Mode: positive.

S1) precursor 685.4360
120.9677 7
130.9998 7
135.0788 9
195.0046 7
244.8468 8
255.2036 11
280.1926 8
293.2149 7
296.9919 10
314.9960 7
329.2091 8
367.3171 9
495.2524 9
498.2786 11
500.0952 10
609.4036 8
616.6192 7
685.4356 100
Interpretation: The ion is C42H63NaO4P+. This ion alone may not settle the call. It comes off at 8.0 min.

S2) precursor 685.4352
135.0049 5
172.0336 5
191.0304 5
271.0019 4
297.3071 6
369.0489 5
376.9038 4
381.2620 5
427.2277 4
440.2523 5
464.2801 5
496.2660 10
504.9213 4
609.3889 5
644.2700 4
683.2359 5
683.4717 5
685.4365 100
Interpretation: Best ion formula, uncertain: C42H63NaO4P+. This ion alone may not settle the call. It comes off at 8.0 min.

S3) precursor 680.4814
168.9837 10
254.9879 10
264.2638 11
397.3430 10 C28H45O+
437.6537 12
439.2080 13
440.1984 15 C25H31NO4P+
495.2659 70 C30H40O4P+
496.2681 21
497.2484 10
551.3293 100 C34H48O4P+
552.3299 25
552.3880 12
607.3906 66 C38H56O4P+
608.3959 37
663.4538 35 C42H64O4P+
664.4474 14 C41H63NO4P+
665.4605 11
Interpretation: [M+NH4]+ of C42H63O4P; probably Tris(2,4-di-tert-butylphenyl)phosphate, CC(C)(C)c1ccc(OP(=O)(Oc2ccc(C(C)(C)C)cc2C(C)(C)C)Oc2ccc(C(C)(C)C)cc2C(C)(C)C)c(C(C)(C)C)c1 or a near isomer. Confidence 0.80. It comes off at 8.4 min.
Structure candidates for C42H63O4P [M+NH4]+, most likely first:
  Tris(2,4-di-tert-butylphenyl)phosphate, CC(C)(C)c1ccc(OP(=O)(Oc2ccc(C(C)(C)C)cc2C(C)(C)C)Oc2ccc(C(C)(C)C)cc2C(C)(C)C)c(C(C)(C)C)c1 37%
  none of these 63%

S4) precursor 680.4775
203.0330 15
335.3397 17
351.2553 16
439.1931 18
495.2689 79
496.2626 58 C29H39NO4P+
497.2652 20
546.0161 15
551.3250 85 C34H48O4P+
552.3300 44
553.3400 16 C34H50O4P+
607.3889 92 C38H56O4P+
607.5048 15
608.3922 44
663.4499 100 C42H64O4P+
665.4681 29
677.4160 16
678.4227 19
Interpretation: Best ion formula, uncertain: C42H67NO4P+. Confidence 0.58. It comes off at 8.4 min.

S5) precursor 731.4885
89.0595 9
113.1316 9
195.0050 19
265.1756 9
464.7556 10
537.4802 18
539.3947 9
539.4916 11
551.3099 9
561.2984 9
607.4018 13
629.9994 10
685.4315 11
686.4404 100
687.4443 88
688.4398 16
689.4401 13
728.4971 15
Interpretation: Precursor loses C3H6 to 689.4401. Small ions: 113.1316 C8H17+, 89.0595 C4H9O2+. Formula: undetermined. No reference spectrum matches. It comes off at 9.4 min.

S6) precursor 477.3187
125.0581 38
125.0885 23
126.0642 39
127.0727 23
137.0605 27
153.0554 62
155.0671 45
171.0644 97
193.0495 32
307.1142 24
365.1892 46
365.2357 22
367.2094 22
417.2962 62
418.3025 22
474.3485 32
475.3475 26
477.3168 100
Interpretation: Precursor loses C2H4O2 to 417.2962. Small ions: 137.0605 C8H9O2+. Formula: undetermined. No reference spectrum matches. It comes off at 9.8 min.

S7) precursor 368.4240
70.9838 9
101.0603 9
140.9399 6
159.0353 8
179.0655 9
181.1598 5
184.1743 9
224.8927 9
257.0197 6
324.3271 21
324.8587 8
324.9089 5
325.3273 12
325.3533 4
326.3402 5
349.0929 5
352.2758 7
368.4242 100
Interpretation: Best ion formula, uncertain: C25H54N+. A better scan would help confirm this. It comes off at 9.8 min.

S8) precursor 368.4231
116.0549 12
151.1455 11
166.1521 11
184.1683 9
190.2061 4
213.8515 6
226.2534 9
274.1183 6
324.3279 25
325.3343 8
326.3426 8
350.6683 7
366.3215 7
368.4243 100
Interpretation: Best ion formula, uncertain: C25H54N+. A better scan would help confirm this. It comes off at 9.9 min.

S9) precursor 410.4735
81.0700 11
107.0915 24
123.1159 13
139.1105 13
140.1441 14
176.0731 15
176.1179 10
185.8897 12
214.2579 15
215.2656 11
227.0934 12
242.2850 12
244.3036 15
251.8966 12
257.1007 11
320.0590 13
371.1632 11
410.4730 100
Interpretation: Small ions: 140.1441 C9H18N+, 81.0700 C6H9+. Formula: undetermined. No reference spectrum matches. It comes off at 10.4 min.

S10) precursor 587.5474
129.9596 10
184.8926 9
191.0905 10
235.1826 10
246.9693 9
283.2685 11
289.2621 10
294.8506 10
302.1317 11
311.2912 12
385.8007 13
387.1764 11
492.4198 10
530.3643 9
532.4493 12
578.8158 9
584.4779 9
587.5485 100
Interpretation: The ion is C36H72N2NaO2+. This ion alone may not settle the call. It comes off at 10.5 min.

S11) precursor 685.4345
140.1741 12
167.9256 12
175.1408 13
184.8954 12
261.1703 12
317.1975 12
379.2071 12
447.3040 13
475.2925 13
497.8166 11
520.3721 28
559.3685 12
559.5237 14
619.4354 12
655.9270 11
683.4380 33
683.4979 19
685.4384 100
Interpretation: Best ion formula, uncertain: C42H63NaO4P+. This ion alone may not settle the call. It comes off at 10.5 min.

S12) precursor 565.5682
46.9977 9
147.0761 9
260.1411 9
281.2957 33 C18H37N2+
282.2811 75
282.8554 9
283.2827 22
284.2961 12 C18H38NO+
299.3075 13
300.3059 23
309.3270 10 C20H41N2+
310.3111 100 C20H40NO+
311.3137 19
312.3193 13
327.3350 16 C20H43N2O+
328.3421 11
504.2713 9
563.3799 9
Interpretation: Best ion formula, uncertain: C36H73N2O2+. Confidence 0.58. It comes off at 10.6 min.
Structure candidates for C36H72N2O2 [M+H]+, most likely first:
  N-[2-(hexadecanoylamino)ethyl]octadecanamide, CCCCCCCCCCCCCCCCCC(=O)NCCNC(=O)CCCCCCCCCCCCCCC 31%
  N-[4-(hexadecanoylamino)butyl]hexadecanamide, CCCCCCCCCCCCCCCC(=O)NCCCCNC(=O)CCCCCCCCCCCCCCC 8%
  none of these 61%

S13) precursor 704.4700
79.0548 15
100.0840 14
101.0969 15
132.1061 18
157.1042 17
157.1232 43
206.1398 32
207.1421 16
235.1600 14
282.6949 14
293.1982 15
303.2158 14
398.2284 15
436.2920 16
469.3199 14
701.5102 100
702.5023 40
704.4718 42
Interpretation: Small ions: 101.0969 C6H13O+, 79.0548 C6H7+. Formula: undetermined. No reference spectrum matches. It comes off at 10.6 min.

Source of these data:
Organism: Escherichia coli
Mass spectrometer: maXis
Preparation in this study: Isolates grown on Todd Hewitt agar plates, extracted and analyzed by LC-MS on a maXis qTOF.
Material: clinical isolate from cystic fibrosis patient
Medium: Todd Hewitt agar
Data set: CF Strains Todd Hewitt Agar
Accession: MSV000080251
